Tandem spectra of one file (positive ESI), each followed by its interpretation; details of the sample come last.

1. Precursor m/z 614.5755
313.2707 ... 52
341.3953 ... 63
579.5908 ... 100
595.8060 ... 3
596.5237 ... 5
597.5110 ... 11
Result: Ion formula C37H76NO5+; adduct and structure open. Some main peaks are unassigned, so the spectrum may be mixed. Eluted at 24.4 min.

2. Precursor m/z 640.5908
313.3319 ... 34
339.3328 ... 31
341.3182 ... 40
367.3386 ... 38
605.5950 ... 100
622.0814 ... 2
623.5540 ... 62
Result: Best ion formula, uncertain: C39H78NO5+. Eluted at 24.4 min.

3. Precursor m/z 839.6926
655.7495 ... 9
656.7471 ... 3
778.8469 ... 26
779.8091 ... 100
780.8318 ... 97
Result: Ion formula C47H95N2NaO6P+; adduct and structure open. What was isolated is the M+2 isotope of that ion. Eluted at 24.5 min.

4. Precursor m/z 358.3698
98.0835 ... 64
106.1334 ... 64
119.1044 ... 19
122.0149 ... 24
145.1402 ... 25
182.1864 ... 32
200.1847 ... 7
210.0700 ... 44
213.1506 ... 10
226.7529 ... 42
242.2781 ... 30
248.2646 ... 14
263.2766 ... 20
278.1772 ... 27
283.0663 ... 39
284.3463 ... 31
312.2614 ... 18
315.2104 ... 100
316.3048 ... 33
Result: Best ion formula, uncertain: C22H48NO2+. Eluted at 24.6 min.

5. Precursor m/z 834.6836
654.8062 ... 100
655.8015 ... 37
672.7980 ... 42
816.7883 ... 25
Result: Ion formula C48H93NNaO8+; adduct and structure open. Another ion of the same compound would help confirm this. Eluted at 24.6 min.

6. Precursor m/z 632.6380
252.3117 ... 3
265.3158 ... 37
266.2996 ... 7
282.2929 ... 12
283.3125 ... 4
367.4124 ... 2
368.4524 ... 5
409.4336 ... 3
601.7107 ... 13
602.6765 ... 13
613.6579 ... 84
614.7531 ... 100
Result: Ion formula C42H82NO2+; adduct and structure open. A better scan would help confirm this. Some main peaks are unassigned, so the spectrum may be mixed. Eluted at 24.6 min.

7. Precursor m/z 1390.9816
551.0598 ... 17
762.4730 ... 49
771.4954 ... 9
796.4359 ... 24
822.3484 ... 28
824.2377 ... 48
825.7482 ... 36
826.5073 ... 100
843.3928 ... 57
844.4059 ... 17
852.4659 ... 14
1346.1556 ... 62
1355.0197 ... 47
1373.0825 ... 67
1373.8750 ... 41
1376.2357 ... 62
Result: Best ion formula, uncertain: C75H142NO17P2+. A better scan would help confirm this. Eluted at 24.7 min.

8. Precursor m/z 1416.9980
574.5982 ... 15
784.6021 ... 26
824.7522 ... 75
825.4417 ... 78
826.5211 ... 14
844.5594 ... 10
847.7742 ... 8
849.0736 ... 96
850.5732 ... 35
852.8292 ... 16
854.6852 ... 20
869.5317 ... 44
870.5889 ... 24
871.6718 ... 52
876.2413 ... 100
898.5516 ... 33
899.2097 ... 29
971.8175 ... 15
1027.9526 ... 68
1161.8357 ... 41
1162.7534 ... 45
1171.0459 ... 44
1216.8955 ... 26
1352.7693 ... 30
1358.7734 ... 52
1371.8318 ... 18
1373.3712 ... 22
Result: Best ion formula, uncertain: C77H144NO17P2+. Some main peaks are unassigned, so the spectrum may be mixed. Eluted at 24.7 min.

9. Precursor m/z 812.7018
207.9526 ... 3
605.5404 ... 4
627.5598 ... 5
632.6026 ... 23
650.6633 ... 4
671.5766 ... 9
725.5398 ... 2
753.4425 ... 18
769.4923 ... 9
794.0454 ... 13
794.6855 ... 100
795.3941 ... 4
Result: Best ion formula, uncertain: C48H94NO8+. A better scan would help confirm this. Eluted at 24.7 min.

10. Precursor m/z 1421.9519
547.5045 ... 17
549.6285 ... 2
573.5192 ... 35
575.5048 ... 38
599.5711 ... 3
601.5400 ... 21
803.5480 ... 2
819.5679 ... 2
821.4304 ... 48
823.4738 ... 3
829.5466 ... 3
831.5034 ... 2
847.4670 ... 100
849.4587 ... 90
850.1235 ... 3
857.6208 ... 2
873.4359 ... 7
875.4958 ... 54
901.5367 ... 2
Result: Best ion formula, uncertain: C77H140NaO17P2+. Another ion of the same compound would help confirm this. Some main peaks are unassigned, so the spectrum may be mixed. Eluted at 24.8 min.

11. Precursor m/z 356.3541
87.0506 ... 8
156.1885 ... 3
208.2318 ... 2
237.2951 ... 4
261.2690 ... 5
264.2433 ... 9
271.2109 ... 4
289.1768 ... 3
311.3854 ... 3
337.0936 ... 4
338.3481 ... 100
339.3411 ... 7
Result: Best ion formula, uncertain: C22H46NO2+. Eluted at 24.8 min.

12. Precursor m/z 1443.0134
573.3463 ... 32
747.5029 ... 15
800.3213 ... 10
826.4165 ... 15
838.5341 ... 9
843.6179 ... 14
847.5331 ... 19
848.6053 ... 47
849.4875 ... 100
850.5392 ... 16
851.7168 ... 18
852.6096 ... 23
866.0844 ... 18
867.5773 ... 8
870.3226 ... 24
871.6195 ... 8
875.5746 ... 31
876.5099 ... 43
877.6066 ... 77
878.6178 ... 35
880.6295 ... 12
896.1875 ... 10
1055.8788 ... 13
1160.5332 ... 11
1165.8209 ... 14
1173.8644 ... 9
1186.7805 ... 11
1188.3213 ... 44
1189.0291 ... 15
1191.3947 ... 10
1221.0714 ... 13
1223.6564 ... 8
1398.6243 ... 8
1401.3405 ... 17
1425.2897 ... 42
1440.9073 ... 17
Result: Best ion formula, uncertain: C79H146NO17P2+. Some main peaks are unassigned, so the spectrum may be mixed. Eluted at 24.8 min.

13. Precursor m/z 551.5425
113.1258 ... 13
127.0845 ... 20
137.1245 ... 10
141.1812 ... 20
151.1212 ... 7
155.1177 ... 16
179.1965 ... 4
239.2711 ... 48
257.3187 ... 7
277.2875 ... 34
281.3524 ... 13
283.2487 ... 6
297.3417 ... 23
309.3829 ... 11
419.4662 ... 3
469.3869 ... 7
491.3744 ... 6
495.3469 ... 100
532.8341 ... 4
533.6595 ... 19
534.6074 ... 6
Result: Best ion formula, uncertain: C36H71O3+. Another ion of the same compound would help confirm this. Eluted at 24.9 min.

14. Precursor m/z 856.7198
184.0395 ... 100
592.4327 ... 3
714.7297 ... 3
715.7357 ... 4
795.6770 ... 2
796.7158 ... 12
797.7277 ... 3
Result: Best ion formula, uncertain: C50H99NO7P+. A better scan would help confirm this. Eluted at 24.9 min.
Peak formulas, by exact mass: 715.7357 C49H95O2+ (CH4NO5P lost); 184.0395 C11H6NO2+

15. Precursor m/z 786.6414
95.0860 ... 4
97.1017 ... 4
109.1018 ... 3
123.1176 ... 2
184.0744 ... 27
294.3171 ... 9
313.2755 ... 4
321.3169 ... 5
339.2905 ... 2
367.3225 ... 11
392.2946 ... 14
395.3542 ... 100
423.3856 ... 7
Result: Tentatively the lipid PE O-40:2 (C45H88NO7P, [M+H]+). Eluted at 24.9 min.
Peak formulas, by exact mass: 423.3856 C27H51O3+; 395.3542 C25H47O3+; 392.2946 C20H43NO4P+; 367.3225 C23H43O3+; 321.3169 C22H41O+; 294.3171 C20H40N+; 184.0744 C5H15NO4P+; 97.1017 C7H13+; 95.0860 C7H11+

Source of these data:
Source: Homo sapiens
Instrument: LTQ Orbitrap Velos
Run details: time: 48 h; material: cells; strain: HEK293T; treatment: viral protein S plasmid
Data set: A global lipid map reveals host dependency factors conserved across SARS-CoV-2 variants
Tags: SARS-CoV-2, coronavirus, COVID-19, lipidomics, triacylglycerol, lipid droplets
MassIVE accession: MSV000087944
